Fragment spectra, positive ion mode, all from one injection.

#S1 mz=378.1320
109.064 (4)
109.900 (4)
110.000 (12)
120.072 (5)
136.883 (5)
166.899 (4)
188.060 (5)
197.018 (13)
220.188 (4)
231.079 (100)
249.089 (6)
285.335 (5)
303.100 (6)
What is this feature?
Candidate ion formulas, none certain: C14H24N3O7S+ (score 0.11, explains 73%). Observed at 9.2 min.

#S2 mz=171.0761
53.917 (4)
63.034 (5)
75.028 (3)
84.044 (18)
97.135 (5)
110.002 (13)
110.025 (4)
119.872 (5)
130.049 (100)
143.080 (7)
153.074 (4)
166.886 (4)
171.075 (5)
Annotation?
Ion formula C7H11N2O3+; adduct and structure open. A better scan would help confirm this. Observed at 11.5 min.
Fragment ions: 171.075 = C7H11N2O3+ (precursor); 143.080 = C6H11N2O2+ loss of CO; 130.049 = C5H8NO3+ loss of C2H3N; 84.044 = C4H6NO+ loss of C3H5NO2

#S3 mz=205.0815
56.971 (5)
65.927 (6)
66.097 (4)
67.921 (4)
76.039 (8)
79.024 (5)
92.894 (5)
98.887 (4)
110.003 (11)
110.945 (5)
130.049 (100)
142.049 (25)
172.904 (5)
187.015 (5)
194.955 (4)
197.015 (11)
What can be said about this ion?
Precursor loses C2H5NO2 to 130.049. By mass alone: 142.049 C6H8NO3+, 130.049 C5H8NO3+, 76.039 C2H6NO2+. Observed at 12.8 min.

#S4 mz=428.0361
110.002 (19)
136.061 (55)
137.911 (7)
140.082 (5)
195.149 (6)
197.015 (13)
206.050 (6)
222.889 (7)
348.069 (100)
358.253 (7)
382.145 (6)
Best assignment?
[M+H]+ of C10H15N5O10P2; best candidate, uncertain: Adenosine 5'-diphosphate, Nc1ncnc2c1ncn2C1OC(COP(=O)(O)OP(=O)(O)O)C(O)C1O. Class: Purine nucleotides. Observed at 13.0 min.
Fragment ions: 348.069 = C10H15N5O7P+ loss of HPO3; 136.061 = C5H6N5+
Candidates for C10H15N5O10P2 [M+H]+, with the chance of each: Adenosine 5'-diphosphate, Nc1ncnc2c1ncn2C1OC(COP(=O)(O)OP(=O)(O)O)C(O)C1O 65%; Adenosine 3',5'-diphosphate, Nc1ncnc2c1ncn2C1OC(COP(=O)(O)O)C(OP(=O)(O)O)C1O 4%; not listed 31%

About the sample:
Species: Schizosaccharomyces pombe
Mass spectrometer: LTQ Orbitrap Classic (Thermo Scientific)
Preparation in this study: Cell extracts analysed by HILIC (ZIC-pHILIC 150x2.1 mm, 5 um) on an LTQ Orbitrap with electrospray, positive mode, m/z 100-1000.
Run details: material: cell extract
Project: MetaboLights MTBLS316 - GNPS Specific biomarkers for stochastic division patterns and starvation-induced quiescence under limited glucose levels in fission yeast
Tags: Schizosaccharomyces pombe
MassIVE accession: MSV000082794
